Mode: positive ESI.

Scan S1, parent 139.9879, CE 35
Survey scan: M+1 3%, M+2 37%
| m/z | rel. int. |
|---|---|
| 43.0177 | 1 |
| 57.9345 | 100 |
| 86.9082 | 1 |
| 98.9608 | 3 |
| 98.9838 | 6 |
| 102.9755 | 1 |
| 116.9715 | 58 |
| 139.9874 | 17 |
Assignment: Reads as inorganic or metal-containing ion. Eluted at 10.0 min.

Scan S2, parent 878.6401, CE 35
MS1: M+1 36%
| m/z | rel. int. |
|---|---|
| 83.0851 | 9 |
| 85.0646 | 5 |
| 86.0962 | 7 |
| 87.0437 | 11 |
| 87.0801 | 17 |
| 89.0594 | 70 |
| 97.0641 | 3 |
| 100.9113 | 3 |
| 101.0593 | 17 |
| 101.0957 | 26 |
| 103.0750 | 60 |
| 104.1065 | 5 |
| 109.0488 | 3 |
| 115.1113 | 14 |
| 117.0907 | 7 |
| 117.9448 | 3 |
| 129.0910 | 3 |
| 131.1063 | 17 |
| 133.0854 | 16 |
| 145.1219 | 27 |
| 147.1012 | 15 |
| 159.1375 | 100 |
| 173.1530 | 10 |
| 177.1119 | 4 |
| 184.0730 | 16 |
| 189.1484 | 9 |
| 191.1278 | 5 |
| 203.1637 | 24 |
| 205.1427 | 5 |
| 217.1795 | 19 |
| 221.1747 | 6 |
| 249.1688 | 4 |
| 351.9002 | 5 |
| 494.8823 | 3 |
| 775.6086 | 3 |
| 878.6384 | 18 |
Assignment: By mass alone: 173.1530 C10H21O2+, 159.1375 C9H19O2+, 147.1012 C7H15O3+, 145.1219 C8H17O2+, 133.0854 C6H13O3+, 131.1063 C7H15O2+, 117.0907 C6H13O2+, 115.1113 C7H15O+, 104.1065 C5H14NO+, 103.0750 C5H11O2+, 101.0957 C6H13O+, 101.0593 C5H9O2+, 89.0594 C4H9O2+, 87.0801 C5H11O+, 87.0437 C4H7O2+, 86.0962 C5H12N+, 83.0851 C6H11+. No formula scored well. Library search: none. Eluted at 9.9 min.

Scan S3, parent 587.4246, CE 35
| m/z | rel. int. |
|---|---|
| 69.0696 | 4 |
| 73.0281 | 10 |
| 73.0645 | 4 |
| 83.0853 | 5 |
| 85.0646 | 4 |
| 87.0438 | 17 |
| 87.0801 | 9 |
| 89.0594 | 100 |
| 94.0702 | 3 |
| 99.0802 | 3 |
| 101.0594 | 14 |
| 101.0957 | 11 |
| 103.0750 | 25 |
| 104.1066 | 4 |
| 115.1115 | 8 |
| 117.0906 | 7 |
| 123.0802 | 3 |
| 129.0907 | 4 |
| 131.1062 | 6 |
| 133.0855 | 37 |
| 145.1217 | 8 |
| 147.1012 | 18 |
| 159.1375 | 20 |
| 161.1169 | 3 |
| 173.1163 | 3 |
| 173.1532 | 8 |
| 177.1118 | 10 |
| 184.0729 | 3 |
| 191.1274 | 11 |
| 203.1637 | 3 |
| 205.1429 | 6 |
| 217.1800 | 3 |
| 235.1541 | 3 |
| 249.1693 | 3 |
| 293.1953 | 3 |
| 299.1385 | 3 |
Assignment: Reads as multiply charged ion. This ion alone may not settle the call. The spectrum may be mixed. Eluted at 10.0 min.

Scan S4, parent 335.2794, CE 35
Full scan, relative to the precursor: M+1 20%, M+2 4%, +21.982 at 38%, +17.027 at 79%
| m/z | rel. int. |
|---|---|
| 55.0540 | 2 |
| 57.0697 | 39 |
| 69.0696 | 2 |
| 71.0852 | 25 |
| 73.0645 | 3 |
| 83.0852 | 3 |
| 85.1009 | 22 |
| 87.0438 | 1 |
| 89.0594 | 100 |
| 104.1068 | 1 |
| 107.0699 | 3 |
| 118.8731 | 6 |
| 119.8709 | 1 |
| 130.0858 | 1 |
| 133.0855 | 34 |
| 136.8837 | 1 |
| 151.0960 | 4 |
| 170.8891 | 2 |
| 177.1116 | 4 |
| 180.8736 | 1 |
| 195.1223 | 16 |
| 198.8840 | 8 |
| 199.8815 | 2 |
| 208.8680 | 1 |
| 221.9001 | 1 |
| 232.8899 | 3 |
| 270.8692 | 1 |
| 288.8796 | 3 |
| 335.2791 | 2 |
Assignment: Tentatively 2-[2-[2-(2-decoxyethoxy)ethoxy]ethoxy]ethanol, CCCCCCCCCCOCCOCCOCCOCCO or a related isomer (C18H38O5, [M+H]+). Likely class: Organooxygen compounds. Eluted at 10.0 min.
Peak formulas, by exact mass: 335.2791 = precursor; 195.1223 = C8H19O5+; 151.0960 = C6H15O4+; 85.1009 = C6H13+; 71.0852 = C5H11+; 57.0697 = C4H9+
Ranked candidates for C18H38O5 [M+H]+: 2-[2-[2-(2-decoxyethoxy)ethoxy]ethoxy]ethanol, CCCCCCCCCCOCCOCCOCCOCCO: 0.40; something else: 0.60

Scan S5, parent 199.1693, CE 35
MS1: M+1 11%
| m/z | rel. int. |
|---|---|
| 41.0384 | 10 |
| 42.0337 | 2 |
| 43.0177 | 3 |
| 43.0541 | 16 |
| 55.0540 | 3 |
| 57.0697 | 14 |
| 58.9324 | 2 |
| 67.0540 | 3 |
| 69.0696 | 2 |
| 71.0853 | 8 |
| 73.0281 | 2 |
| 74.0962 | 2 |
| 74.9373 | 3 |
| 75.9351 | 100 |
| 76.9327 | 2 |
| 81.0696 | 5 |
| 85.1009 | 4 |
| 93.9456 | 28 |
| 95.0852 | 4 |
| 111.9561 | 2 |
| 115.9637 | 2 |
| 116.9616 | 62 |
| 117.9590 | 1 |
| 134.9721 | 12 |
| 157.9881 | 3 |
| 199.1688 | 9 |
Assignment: The ion is C12H23O2+. Much of the strong signal is not assigned to this ion. Eluted at 9.8 min.

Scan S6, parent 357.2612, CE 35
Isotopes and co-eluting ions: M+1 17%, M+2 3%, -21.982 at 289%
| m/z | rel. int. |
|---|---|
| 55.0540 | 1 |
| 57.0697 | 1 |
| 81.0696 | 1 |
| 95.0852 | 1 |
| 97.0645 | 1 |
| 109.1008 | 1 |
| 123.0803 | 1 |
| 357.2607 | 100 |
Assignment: Tentatively 2-[2-[2-(2-decoxyethoxy)ethoxy]ethoxy]ethanol, CCCCCCCCCCOCCOCCOCCOCCO or a related isomer (C18H38O5, [M+Na]+). Likely class: Organooxygen compounds. This ion alone may not settle the call. Eluted at 10.1 min.
Peak formulas, by exact mass: 357.2607 = precursor; 123.0803 = C8H11O+; 109.1008 = C8H13+; 97.0645 = C6H9O+; 95.0852 = C7H11+; 81.0696 = C6H9+; 57.0697 = C4H9+; 55.0540 = C4H7+

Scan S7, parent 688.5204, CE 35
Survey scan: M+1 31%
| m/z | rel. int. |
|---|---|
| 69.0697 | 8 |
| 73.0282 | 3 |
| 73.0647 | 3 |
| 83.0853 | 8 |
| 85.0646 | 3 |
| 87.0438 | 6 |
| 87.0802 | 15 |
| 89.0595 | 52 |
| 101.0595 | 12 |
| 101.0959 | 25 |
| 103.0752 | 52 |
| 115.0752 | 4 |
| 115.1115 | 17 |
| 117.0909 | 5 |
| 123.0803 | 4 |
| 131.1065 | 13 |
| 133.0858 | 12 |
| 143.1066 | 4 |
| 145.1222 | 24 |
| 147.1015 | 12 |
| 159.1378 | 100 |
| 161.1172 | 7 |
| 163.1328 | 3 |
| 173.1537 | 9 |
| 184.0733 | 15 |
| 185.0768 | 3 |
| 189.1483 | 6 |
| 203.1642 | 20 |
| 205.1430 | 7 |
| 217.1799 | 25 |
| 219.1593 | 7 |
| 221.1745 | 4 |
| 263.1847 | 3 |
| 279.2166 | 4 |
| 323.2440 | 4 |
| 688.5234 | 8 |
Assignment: Tentatively CCCCCCCCOCCOCCOCCOCCOCCOCCOCCOCCOCCOCCOCCOCCCC or a related isomer (C34H70O12, [M+NH4]+). Likely class: Organooxygen compounds. Eluted at 9.9 min.
Peak formulas, by exact mass: 688.5234 = precursor; 219.1593 = C11H23O4+; 217.1799 = C12H25O3+; 205.1430 = C10H21O4+; 203.1642 = C11H23O3+; 189.1483 = C10H21O3+; 184.0733 = C9H12O4+•; 173.1537 = C10H21O2+; 161.1172 = C8H17O3+; 159.1378 = C9H19O2+; 147.1015 = C7H15O3+; 145.1222 = C8H17O2+; 133.0858 = C6H13O3+; 131.1065 = C7H15O2+; 123.0803 = C8H11O+; 117.0909 = C6H13O2+; 115.1115 = C7H15O+; 103.0752 = C5H11O2+; 101.0959 = C6H13O+; 101.0595 = C5H9O2+; 89.0595 = C4H9O2+; 87.0802 = C5H11O+; 87.0438 = C4H7O2+; 83.0853 = C6H11+; 69.0697 = C5H9+

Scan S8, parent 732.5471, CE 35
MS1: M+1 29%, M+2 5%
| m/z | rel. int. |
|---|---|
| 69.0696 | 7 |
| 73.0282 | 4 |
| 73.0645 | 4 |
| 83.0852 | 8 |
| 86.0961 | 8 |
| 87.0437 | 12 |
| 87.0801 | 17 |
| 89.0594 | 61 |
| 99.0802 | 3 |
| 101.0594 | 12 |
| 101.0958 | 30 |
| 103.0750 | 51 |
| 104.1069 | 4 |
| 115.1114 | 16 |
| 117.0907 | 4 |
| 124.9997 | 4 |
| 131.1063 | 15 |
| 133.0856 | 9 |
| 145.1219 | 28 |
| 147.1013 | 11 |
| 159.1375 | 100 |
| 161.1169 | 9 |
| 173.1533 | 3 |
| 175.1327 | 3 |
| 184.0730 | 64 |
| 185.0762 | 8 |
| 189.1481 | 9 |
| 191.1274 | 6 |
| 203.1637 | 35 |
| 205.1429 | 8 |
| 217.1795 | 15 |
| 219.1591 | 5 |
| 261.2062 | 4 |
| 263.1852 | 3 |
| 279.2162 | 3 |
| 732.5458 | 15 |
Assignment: By mass alone: 161.1169 C8H17O3+, 159.1375 C9H19O2+, 147.1013 C7H15O3+, 145.1219 C8H17O2+, 133.0856 C6H13O3+, 131.1063 C7H15O2+, 115.1114 C7H15O+, 103.0750 C5H11O2+, 101.0958 C6H13O+, 101.0594 C5H9O2+, 89.0594 C4H9O2+, 87.0801 C5H11O+, 87.0437 C4H7O2+, 86.0961 C5H12N+, 83.0852 C6H11+, 69.0696 C5H9+. No formula scored well. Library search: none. Eluted at 9.9 min.

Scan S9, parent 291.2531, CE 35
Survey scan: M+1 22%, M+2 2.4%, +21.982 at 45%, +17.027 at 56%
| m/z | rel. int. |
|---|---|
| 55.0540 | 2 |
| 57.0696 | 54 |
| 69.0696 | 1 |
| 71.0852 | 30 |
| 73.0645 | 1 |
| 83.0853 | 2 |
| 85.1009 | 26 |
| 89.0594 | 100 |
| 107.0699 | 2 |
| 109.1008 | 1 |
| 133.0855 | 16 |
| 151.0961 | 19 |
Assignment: Tentatively 2-[2-(2-decoxyethoxy)ethoxy]ethanol, CCCCCCCCCCOCCOCCOCCO or a related isomer (C16H34O4, [M+H]+). Likely class: Organooxygen compounds. Eluted at 10.0 min.
Peak formulas, by exact mass: 151.0961 = C6H15O4+; 85.1009 = C6H13+; 71.0852 = C5H11+; 57.0696 = C4H9+
Ranked candidates for C16H34O4 [M+H]+: 2-[2-(2-decoxyethoxy)ethoxy]ethanol, CCCCCCCCCCOCCOCCOCCO: 0.46; 2-[2-(2-decan-2-yloxyethoxy)ethoxy]ethanol, CCCCCCCCC(C)OCCOCCOCCO: 0.04; something else: 0.50

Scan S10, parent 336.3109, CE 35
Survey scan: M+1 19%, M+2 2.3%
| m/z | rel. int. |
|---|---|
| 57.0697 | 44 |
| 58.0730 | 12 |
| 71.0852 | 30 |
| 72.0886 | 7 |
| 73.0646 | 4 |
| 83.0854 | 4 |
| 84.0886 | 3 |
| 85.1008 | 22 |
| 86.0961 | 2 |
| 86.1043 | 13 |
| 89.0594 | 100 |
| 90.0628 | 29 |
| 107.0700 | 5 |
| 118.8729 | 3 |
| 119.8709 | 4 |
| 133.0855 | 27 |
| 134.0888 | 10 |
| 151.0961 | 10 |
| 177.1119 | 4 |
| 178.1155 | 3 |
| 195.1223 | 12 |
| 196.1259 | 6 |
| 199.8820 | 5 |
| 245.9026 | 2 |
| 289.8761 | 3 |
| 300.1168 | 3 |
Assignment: [M+NH4]+ of C18H38O4; probably Triethylene Glycol Monododecyl Ether, CCCCCCCCCCCCOCCOCCOCCO or a near isomer. Likely class: Organooxygen compounds. Eluted at 10.1 min.
Peak formulas, by exact mass: 151.0961 = C6H15O4+; 107.0700 = C4H11O3+; 85.1008 = C6H13+; 83.0854 = C6H11+; 73.0646 = C4H9O+; 71.0852 = C5H11+; 57.0697 = C4H9+
Ranked candidates for C18H38O4 [M+NH4]+: Triethylene Glycol Monododecyl Ether, CCCCCCCCCCCCOCCOCCOCCO: 0.74; something else: 0.26

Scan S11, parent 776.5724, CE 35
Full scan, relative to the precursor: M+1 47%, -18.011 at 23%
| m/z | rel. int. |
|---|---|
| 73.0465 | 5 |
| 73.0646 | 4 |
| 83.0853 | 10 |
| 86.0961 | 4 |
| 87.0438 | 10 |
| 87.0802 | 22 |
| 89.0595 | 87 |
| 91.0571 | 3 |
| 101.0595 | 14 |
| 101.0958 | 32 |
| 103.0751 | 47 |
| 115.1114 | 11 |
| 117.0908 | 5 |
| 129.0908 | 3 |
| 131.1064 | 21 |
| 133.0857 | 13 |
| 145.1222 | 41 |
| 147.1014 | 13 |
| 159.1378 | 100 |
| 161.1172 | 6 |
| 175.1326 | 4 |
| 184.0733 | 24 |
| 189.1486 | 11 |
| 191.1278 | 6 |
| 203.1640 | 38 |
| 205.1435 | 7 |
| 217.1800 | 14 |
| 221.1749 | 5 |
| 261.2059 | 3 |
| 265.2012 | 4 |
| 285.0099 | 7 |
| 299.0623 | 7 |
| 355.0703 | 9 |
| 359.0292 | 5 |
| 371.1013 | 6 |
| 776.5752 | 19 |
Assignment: Best ion formula, uncertain: C38H82NO14+. This spectrum alone may not be enough to confirm it. Eluted at 9.8 min.
Peak formulas, by exact mass: 776.5752 = precursor; 221.1749 = C11H25O4+; 217.1800 = C12H25O3+; 205.1435 = C10H21O4+; 203.1640 = C11H23O3+; 191.1278 = C9H19O4+; 189.1486 = C10H21O3+; 184.0733 = C9H12O4+•; 175.1326 = C9H19O3+; 161.1172 = C8H17O3+; 159.1378 = C9H19O2+; 147.1014 = C7H15O3+; 145.1222 = C8H17O2+; 133.0857 = C6H13O3+; 131.1064 = C7H15O2+; 117.0908 = C6H13O2+; 115.1114 = C7H15O+; 103.0751 = C5H11O2+; 101.0958 = C6H13O+; 101.0595 = C5H9O2+; 89.0595 = C4H9O2+; 87.0802 = C5H11O+; 87.0438 = C4H7O2+; 83.0853 = C6H11+

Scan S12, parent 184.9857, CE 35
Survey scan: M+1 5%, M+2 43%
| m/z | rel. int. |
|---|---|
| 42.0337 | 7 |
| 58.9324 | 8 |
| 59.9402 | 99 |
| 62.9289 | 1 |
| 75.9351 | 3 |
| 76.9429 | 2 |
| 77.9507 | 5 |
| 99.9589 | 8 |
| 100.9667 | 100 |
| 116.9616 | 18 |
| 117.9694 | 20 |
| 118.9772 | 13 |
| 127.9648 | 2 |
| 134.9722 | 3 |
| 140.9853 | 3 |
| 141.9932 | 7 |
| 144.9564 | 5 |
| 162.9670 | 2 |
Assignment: Reads as inorganic or metal-containing ion. Eluted at 10.1 min.

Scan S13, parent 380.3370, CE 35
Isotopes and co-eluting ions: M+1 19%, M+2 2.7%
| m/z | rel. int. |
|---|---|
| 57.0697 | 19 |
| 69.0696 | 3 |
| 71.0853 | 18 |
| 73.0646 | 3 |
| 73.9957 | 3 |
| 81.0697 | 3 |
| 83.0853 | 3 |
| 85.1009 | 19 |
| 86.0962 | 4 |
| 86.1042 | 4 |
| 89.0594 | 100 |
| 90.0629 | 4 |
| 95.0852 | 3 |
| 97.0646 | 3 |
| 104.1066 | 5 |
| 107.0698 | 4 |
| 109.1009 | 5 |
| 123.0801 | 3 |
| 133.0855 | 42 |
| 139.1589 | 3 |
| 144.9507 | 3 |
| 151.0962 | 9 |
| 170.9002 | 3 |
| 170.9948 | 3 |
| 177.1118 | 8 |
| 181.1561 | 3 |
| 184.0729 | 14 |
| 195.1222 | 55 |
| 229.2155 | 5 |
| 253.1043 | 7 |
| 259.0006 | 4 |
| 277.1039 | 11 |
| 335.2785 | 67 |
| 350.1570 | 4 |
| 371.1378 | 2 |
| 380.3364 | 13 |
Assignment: [M+NH4]+ of C20H42O5; probably 3,6,9,12-Tetraoxatetracosan-1-ol, CCCCCCCCCCCCOCCOCCOCCOCCO or a near isomer. Likely class: Organooxygen compounds. Eluted at 10.1 min.
Peak formulas, by exact mass: 380.3364 = precursor; 335.2785 = C18H39O5+; 195.1222 = C8H19O5+; 151.0962 = C6H15O4+; 109.1009 = C8H13+; 85.1009 = C6H13+; 71.0853 = C5H11+; 57.0697 = C4H9+
Ranked candidates for C20H42O5 [M+NH4]+: 3,6,9,12-Tetraoxatetracosan-1-ol, CCCCCCCCCCCCOCCOCCOCCOCCO: 0.76; something else: 0.24

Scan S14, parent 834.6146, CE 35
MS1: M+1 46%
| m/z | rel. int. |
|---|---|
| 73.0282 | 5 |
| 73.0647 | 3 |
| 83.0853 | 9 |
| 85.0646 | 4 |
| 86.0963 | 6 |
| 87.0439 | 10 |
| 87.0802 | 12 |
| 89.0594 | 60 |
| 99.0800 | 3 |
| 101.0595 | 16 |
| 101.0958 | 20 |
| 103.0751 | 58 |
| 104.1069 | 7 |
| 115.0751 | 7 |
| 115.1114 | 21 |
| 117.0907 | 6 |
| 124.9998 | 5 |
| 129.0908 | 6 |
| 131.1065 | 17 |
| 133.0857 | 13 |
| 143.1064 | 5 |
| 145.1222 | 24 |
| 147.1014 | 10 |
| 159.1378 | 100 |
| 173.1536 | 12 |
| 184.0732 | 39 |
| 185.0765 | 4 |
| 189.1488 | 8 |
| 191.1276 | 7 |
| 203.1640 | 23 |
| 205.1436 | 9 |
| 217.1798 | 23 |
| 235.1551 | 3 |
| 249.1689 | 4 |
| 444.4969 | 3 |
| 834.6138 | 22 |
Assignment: By mass alone: 173.1536 C10H21O2+, 159.1378 C9H19O2+, 147.1014 C7H15O3+, 145.1222 C8H17O2+, 143.1064 C8H15O2+, 133.0857 C6H13O3+, 131.1065 C7H15O2+, 129.0908 C7H13O2+, 117.0907 C6H13O2+, 115.1114 C7H15O+, 115.0751 C6H11O2+, 104.1069 C5H14NO+, 103.0751 C5H11O2+, 101.0958 C6H13O+, 101.0595 C5H9O2+, 89.0594 C4H9O2+, 87.0802 C5H11O+, 87.0439 C4H7O2+, 86.0963 C5H12N+, 83.0853 C6H11+. No formula scored well. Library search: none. Eluted at 10.0 min.

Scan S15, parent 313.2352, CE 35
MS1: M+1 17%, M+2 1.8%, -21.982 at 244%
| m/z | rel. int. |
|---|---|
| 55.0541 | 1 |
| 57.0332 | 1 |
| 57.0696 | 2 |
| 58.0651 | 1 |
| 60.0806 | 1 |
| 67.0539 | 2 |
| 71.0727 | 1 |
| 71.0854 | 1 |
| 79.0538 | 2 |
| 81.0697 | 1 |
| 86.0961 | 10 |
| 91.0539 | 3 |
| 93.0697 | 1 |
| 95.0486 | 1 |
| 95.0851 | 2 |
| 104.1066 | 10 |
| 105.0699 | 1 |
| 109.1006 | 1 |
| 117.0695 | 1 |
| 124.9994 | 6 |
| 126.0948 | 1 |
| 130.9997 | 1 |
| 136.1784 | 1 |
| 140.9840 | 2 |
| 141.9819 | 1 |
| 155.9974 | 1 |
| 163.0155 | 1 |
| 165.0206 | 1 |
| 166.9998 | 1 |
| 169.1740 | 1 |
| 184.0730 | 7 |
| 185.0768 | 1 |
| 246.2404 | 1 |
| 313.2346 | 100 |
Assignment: By mass alone: 109.1006 C8H13+, 105.0699 C8H9+, 104.1066 C5H14NO+, 95.0851 C7H11+, 95.0486 C6H7O+, 93.0697 C7H9+, 91.0539 C7H7+, 86.0961 C5H12N+, 81.0697 C6H9+, 79.0538 C6H7+, 71.0854 C5H11+, 67.0539 C5H7+, 60.0806 C3H10N+, 58.0651 C3H8N+, 57.0696 C4H9+, 57.0332 C3H5O+, 55.0541 C4H7+. No formula scored well. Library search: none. Eluted at 10.1 min.

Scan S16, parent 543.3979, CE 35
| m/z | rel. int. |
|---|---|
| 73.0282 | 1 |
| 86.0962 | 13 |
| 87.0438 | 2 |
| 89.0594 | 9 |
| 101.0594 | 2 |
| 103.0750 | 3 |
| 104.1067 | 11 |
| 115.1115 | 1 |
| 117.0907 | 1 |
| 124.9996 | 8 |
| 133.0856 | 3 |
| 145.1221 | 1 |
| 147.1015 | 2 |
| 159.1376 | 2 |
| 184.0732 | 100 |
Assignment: Reads as multiply charged ion. This ion alone may not settle the call. The spectrum may be mixed. Eluted at 10.0 min.

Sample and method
Organism: Homo sapiens
Mass spectrometer: Thermo Orbitrap Fusion Lumos Tribrid
Treatment: CD19 CAR T cell therapy
Material: bone marrow serum
Method: reversed-phase positive
Time: day 28 after CAR T infusion
Clinical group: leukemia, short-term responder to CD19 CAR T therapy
This injection: outcome: Short term responders
Study: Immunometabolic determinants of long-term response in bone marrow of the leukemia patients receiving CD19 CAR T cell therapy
